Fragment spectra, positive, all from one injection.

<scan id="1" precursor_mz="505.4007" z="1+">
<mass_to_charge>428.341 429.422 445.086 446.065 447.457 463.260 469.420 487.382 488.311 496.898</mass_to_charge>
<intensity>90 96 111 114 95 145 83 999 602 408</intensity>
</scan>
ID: Best ion formula, uncertain: C30H53N2O4+. Some main peaks are unassigned, so the spectrum may be mixed. It comes off at 76.0 min.

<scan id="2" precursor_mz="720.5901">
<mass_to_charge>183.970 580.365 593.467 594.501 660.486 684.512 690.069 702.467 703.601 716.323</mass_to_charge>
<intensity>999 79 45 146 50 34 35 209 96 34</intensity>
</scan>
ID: Best ion formula, uncertain: C40H83NO7P+. It comes off at 78.2 min.

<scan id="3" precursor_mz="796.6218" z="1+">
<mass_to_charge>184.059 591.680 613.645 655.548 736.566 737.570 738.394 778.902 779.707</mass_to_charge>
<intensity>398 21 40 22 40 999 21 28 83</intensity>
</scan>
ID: C46H87NO7P+; most likely C46H88NO8P as [M+H-H2O]+. No structure assigned. It comes off at 80.9 min.
Peak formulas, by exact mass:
- 737.570 = C43H80NO6P+•
- 736.566 = C43H79NO6P+ loss of C3H8O

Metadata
Organism or sample type: Homo sapiens
MS platform: LTQ Orbitrap Velos
Preparation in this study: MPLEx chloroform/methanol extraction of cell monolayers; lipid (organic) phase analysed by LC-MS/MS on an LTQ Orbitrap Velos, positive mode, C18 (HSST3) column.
This injection: extract: MPLEx chloroform/methanol, organic phase (lipids); strain: Calu-3; time: 7 h; method: lipidomics LC-MS/MS, positive mode, C18 column, LTQ Orbitrap Velos; material: cultured lung cells, lipid extract; treatment: mock infection
Study: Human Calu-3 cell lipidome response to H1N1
Keywords: omics, lipidomics, H7N9
Repository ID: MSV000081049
